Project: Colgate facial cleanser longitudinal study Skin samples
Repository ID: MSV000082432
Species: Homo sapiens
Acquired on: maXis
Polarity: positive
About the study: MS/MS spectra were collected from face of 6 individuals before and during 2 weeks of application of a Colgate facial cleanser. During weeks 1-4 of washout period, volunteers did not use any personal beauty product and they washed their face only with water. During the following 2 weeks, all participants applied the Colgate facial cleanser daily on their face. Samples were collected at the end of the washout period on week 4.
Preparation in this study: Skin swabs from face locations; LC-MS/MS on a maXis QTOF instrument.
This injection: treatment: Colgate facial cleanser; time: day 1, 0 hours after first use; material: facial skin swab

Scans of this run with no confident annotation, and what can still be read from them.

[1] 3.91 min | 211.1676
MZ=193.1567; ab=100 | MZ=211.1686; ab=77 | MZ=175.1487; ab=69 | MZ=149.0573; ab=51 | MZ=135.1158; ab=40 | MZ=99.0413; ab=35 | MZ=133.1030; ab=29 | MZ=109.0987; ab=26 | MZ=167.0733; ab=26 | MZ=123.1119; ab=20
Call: The ion is C13H23O2+. This scan alone may not settle the call.

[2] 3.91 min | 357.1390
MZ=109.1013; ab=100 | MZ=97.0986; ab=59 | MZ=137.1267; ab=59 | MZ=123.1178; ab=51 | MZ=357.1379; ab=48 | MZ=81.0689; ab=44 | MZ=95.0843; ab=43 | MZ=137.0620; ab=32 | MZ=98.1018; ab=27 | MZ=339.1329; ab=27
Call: By mass alone: 123.1178 C9H15+, 109.1013 C8H13+. Formula: undetermined. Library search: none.

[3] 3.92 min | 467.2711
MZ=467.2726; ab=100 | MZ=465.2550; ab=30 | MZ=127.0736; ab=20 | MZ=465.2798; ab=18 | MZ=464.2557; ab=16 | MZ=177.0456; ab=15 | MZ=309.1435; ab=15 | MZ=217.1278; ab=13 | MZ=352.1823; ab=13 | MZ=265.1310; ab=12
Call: Formula: undetermined. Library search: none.

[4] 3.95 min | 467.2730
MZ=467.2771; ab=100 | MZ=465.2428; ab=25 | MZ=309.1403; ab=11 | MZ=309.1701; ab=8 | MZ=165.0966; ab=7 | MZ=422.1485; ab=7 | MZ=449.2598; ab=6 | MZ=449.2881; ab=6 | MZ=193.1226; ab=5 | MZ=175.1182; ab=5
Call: Formula: undetermined. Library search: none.

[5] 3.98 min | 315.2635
MZ=212.1998; ab=100; label=C13H26NO+ | MZ=315.2620; ab=19; label=C17H35N2O3+ precursor | MZ=213.2039; ab=15 | MZ=149.0592; ab=2
Call: [M+H]+ of C17H34N2O3; best candidate, uncertain: 2-[3-(decanoylamino)propyl-dimethylazaniumyl]acetate, CCCCCCCCCC(=O)NCCC[N+](C)(C)CC(=O)[O-].
Ranked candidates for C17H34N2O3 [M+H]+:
  2-[3-(decanoylamino)propyl-dimethylazaniumyl]acetate, CCCCCCCCCC(=O)NCCC[N+](C)(C)CC(=O)[O-] 0.68
  not listed 0.32

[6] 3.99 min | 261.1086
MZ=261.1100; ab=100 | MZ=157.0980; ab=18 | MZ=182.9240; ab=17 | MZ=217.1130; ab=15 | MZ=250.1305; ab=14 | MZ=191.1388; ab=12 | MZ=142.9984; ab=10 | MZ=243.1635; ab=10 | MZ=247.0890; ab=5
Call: The ion is C13H18NaO4+. This scan alone may not settle the call.

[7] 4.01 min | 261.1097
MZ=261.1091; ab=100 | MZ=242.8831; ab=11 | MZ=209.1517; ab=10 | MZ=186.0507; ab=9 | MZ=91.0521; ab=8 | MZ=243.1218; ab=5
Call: The ion is C13H18NaO4+. This scan alone may not settle the call.

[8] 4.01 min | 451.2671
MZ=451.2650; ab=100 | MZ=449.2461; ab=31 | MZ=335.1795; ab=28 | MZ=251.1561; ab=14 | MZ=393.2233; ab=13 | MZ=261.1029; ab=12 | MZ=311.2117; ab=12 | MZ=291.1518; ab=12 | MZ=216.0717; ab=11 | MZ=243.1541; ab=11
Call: Formula: undetermined. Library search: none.

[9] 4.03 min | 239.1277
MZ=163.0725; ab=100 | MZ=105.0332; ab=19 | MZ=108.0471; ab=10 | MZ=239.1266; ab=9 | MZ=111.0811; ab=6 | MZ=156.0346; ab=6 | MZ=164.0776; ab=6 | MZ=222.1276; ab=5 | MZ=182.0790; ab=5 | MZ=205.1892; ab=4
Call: The ion is C13H19O4+. This scan alone may not settle the call. Some main peaks are unassigned, so the spectrum may be mixed.

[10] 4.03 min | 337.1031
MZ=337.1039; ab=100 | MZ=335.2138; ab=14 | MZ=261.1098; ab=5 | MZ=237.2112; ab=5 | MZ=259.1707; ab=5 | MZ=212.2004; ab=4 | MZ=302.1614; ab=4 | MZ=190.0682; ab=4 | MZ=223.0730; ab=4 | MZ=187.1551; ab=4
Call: Ion formula probably C18H18NaO5+. This ion alone may not settle the call.

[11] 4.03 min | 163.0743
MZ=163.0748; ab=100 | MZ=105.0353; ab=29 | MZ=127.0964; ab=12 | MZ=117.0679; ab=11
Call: The ion is C10H11O2+. This scan alone may not settle the call.

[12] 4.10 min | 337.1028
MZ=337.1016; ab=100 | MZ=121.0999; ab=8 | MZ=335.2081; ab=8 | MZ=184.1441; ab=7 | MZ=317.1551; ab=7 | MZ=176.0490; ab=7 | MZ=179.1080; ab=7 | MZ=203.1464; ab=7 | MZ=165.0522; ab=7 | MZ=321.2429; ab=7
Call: Ion formula probably C18H18NaO5+. This ion alone may not settle the call.

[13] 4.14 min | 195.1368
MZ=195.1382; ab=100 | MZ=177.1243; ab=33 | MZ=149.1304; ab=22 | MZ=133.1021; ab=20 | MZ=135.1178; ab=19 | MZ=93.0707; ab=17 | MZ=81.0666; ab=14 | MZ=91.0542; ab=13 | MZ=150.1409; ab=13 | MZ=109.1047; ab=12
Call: The ion is C12H19O2+. This scan alone may not settle the call.

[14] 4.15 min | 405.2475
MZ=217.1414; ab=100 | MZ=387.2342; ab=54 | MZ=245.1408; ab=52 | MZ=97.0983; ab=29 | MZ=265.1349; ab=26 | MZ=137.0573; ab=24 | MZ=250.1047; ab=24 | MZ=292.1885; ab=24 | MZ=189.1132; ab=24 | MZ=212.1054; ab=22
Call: The ion is C20H37O8+. This scan alone may not settle the call.

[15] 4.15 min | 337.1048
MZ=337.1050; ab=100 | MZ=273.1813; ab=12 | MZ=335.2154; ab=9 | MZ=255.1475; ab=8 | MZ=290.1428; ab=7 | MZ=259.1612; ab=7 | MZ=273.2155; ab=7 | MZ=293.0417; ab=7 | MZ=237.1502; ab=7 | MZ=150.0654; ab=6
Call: Ion formula probably C18H18NaO5+. This ion alone may not settle the call.
